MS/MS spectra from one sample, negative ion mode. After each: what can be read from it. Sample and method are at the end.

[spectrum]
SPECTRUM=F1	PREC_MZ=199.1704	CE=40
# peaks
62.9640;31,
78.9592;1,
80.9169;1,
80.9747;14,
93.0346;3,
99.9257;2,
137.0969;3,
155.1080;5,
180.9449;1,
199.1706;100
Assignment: C12H23O2-; most likely C12H24O2 as [M-H]-. No structure assigned. RT 6.0 min.

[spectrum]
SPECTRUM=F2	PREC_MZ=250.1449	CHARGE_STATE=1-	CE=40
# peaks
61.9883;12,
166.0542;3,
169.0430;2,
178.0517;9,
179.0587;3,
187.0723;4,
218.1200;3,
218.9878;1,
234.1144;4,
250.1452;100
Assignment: Best ion formula, uncertain: C14H20NO3-. RT 6.1 min.
Peak assignments: m/z 250.1452 C14H20NO3- (precursor) | m/z 234.1144 C13H16NO3- (CH4 lost) | m/z 179.0587 C9H9NO3-• | m/z 178.0517 C9H8NO3- (C5H12 lost)

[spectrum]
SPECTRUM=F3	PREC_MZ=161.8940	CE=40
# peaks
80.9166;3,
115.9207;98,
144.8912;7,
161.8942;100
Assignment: Reads as inorganic or metal-containing ion. The spectrum may be mixed. RT 6.0 min.

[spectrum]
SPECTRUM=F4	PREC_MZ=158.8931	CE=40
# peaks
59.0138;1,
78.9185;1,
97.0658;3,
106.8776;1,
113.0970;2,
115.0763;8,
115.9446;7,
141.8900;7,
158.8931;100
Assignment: Reads as inorganic or metal-containing ion. This scan alone may not settle the call. The spectrum may be mixed. RT 6.0 min.

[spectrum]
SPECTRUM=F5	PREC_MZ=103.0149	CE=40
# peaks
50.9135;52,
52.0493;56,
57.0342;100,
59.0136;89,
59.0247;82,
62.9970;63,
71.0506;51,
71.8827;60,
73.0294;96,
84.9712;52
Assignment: The ion is C2H3N2O3-. This scan alone may not settle the call. Some main peaks are unassigned, so the spectrum may be mixed. The spectrum may be mixed. RT 6.1 min.

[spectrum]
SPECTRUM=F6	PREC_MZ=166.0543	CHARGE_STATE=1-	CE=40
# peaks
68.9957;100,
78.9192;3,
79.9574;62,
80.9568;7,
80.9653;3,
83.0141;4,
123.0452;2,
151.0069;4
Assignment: Best ion formula, uncertain: C5H12NO3S-. This scan alone may not settle the call. Some main peaks are unassigned, so the spectrum may be mixed. RT 6.0 min.

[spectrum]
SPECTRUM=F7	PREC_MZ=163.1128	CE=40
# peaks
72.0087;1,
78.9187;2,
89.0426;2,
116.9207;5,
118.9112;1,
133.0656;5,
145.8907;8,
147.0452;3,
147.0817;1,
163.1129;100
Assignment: C11H15O-; most likely C11H16O as [M-H]-. No structure assigned. The spectrum may be mixed. RT 6.0 min.

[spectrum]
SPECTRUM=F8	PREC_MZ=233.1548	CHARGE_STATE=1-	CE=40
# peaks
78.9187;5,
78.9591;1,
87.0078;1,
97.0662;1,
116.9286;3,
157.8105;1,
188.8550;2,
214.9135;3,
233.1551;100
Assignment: Best ion formula, uncertain: C15H21O2-. RT 6.0 min.

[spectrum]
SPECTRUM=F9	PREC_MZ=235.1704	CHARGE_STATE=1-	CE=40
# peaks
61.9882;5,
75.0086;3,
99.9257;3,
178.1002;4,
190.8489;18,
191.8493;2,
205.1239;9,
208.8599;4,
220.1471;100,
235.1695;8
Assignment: Best ion formula, uncertain: C15H23O2-. The call may need more than this one scan. RT 6.1 min.
Peak assignments: m/z 235.1695 C15H23O2- (precursor) | m/z 220.1471 C14H20O2-• | m/z 205.1239 C13H17O2- (C2H6 lost)
Ranked candidates for C15H24O2 [M-H]-: 2,6-di-tert-butyl-4-methoxyphenol, COc1cc(C(C)(C)C)c(O)c(C(C)(C)C)c1 0.28 | 2,5-Di-tert-butyl-4-methoxyphenol, COc1cc(C(C)(C)C)c(O)cc1C(C)(C)C 0.21 | 3,5-ditert-butyl-4-methoxyphenol, COc1c(C(C)(C)C)cc(O)cc1C(C)(C)C 0.03 | 2,3-ditert-butyl-4-methoxyphenol, COc1ccc(O)c(C(C)(C)C)c1C(C)(C)C 0.03 | none of these 0.45

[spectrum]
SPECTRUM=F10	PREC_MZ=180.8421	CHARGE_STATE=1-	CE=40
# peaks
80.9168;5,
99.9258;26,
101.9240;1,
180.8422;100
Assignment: Reads as inorganic or metal-containing ion. RT 6.1 min.

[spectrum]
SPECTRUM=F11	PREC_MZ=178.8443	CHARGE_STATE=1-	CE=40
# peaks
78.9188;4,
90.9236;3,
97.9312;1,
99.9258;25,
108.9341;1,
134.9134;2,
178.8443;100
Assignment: Reads as inorganic or metal-containing ion. RT 6.1 min.

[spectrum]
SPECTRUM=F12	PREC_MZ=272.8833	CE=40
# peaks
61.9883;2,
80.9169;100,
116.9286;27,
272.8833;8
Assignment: Reads as inorganic or metal-containing ion. The spectrum may be mixed. RT 6.1 min.

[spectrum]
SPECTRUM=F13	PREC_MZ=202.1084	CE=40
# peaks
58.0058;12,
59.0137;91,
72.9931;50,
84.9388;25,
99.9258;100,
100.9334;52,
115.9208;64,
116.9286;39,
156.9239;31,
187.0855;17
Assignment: The ion is C9H16NO4-. Some main peaks are unassigned, so the spectrum may be mixed. RT 6.1 min.

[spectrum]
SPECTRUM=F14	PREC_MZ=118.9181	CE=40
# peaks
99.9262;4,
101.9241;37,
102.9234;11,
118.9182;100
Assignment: Reads as inorganic or metal-containing ion. The spectrum may be mixed. RT 6.1 min.

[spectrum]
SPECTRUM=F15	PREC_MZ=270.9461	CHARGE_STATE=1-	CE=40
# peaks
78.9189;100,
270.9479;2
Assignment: Best ion formula, uncertain: C6H8BrO7-. This ion alone may not settle the call. RT 6.1 min.
Peak assignments: m/z 270.9479 C6H8BrO7- (precursor) | m/z 78.9189 Br-

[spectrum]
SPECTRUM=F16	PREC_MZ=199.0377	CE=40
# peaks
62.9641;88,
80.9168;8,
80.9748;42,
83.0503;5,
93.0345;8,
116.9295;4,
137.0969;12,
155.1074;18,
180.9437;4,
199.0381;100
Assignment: Best ion formula, uncertain: C5H12O6P-. The spectrum may be mixed. RT 6.0 min.
Peak assignments: m/z 199.0381 C5H12O6P- (precursor) | m/z 83.0503 C5H7O- | m/z 80.9748 H2O3P-
Ranked candidates for C5H13O6P [M-H]-: OCC(CO)(CO)COP(O)O 0.24 | none of these 0.76

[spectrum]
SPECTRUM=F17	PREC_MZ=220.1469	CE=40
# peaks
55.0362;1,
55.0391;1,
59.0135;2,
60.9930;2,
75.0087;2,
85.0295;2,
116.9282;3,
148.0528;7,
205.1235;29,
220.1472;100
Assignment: Not annotated. The spectrum may be mixed. RT 6.1 min.

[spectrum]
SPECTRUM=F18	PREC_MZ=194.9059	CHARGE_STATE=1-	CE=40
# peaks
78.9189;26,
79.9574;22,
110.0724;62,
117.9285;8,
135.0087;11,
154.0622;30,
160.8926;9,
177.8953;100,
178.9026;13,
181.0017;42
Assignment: Unknown. RT 6.1 min.

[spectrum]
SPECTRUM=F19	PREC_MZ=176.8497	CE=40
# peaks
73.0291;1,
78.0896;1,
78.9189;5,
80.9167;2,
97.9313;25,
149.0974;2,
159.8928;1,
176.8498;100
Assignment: Reads as inorganic or metal-containing ion. RT 6.1 min.

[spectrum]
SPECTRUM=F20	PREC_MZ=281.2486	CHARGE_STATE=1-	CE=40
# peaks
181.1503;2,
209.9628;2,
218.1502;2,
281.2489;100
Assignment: Best ion formula, uncertain: C18H33O2-. RT 6.0 min.

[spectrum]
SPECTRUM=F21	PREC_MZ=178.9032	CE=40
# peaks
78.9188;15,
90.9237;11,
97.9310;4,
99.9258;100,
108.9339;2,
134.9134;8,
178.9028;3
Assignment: Reads as inorganic or metal-containing ion. The spectrum may be mixed. RT 6.1 min.

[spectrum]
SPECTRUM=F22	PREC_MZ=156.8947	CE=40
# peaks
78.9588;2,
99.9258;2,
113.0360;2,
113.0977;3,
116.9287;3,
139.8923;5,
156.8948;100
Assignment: Reads as inorganic or metal-containing ion. The spectrum may be mixed. RT 6.0 min.

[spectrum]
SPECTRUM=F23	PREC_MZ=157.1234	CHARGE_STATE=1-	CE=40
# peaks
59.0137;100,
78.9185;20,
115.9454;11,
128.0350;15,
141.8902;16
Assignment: C9H17O2-; most likely C9H18O2 as [M-H]-. No structure assigned. RT 6.0 min.
Peak assignments: m/z 59.0137 C2H3O2- (C7H14 lost)
Ranked candidates for C9H18O2 [M-H]-: Methyl n-octanoate, CCCCCCCC(=O)OC 0.16 | Heptyl acetate, CCCCCCCOC(C)=O 0.06 | 3,5,5-trimethyl-hexanoic acid, CC(CC(=O)O)CC(C)(C)C 0.03 | 4-Methyl-octanoic Acid, CCCCC(C)CCC(=O)O 0.03 | none of these 0.72

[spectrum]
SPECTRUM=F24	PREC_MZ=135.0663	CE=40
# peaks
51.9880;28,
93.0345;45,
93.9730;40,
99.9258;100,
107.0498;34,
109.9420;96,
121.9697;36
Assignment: Best ion formula, uncertain: C5H11O4-. The spectrum may be mixed. RT 6.0 min.

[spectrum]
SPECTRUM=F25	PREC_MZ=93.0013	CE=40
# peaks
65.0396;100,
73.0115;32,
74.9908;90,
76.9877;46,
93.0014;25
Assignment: Best ion formula, uncertain: C2H5O2S-. This ion alone may not settle the call. The spectrum may be mixed. RT 6.0 min.

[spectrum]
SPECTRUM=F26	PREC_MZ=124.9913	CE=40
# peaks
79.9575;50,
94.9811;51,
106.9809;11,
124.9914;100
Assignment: Likely Isethionic acid, O=S(=O)(O)CCO (C2H6O4S, [M-H]-). RT 6.0 min.
Peak assignments: m/z 124.9914 C2H5O4S- (precursor) | m/z 106.9809 C2H3O3S- (H2O lost) | m/z 94.9811 CH3O3S- (CH2O lost)
Ranked candidates for C2H6O4S [M-H]-: Isethionic acid, O=S(=O)(O)CCO 0.88 | none of these 0.12

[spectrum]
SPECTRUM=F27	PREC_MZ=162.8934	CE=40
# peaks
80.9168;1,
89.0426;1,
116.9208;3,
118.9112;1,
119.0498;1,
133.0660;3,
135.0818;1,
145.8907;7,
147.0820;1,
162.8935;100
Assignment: No annotation. The spectrum may be mixed. RT 6.0 min.

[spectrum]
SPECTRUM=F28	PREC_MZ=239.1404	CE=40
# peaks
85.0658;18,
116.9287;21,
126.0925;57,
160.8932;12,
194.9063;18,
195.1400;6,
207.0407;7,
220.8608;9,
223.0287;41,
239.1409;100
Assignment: Best ion formula, uncertain: C12H19N2O3-. The spectrum may be mixed. RT 6.1 min.

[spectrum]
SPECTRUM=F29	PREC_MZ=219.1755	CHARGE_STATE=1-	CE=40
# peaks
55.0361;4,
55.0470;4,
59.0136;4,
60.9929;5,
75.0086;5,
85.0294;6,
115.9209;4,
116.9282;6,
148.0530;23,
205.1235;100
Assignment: Best ion formula, uncertain: C15H23O-. Some main peaks are unassigned, so the spectrum may be mixed. RT 6.1 min.

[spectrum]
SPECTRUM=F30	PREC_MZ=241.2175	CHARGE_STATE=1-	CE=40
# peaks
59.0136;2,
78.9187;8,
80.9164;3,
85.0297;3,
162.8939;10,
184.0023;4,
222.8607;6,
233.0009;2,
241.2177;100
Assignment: C15H29O2-; most likely C15H30O2 as [M-H]-. No structure assigned. RT 6.1 min.

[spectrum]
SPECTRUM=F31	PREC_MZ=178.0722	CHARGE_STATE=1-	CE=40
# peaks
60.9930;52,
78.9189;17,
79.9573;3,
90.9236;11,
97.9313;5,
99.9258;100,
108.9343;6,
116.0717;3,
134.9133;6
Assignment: Best ion formula, uncertain: C6H12NO5-. Some main peaks are unassigned, so the spectrum may be mixed. RT 6.2 min.

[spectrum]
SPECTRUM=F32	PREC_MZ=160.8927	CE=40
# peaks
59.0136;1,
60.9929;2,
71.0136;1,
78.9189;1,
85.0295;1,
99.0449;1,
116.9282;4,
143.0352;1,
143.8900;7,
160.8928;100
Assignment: No annotation. RT 6.0 min.

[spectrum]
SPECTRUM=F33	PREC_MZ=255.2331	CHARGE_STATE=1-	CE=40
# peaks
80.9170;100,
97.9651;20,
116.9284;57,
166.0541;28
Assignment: Best ion formula, uncertain: C16H31O2-. Some main peaks are unassigned, so the spectrum may be mixed. RT 6.0 min.

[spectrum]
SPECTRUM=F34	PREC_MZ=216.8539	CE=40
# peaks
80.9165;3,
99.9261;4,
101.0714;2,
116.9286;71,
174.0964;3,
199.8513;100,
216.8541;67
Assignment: Reads as inorganic or metal-containing ion. RT 6.1 min.

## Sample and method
Mass spectrometer: Thermo Q Exactive HF-X Orbitrap
Run type: pooled QC
Method: negative ion data-dependent MS/MS
Sample metadata: chromatography: HILIC; SeQuant ZIC- pHILIC (150 x 2.1mm,5um); material: Blood (serum)
Study: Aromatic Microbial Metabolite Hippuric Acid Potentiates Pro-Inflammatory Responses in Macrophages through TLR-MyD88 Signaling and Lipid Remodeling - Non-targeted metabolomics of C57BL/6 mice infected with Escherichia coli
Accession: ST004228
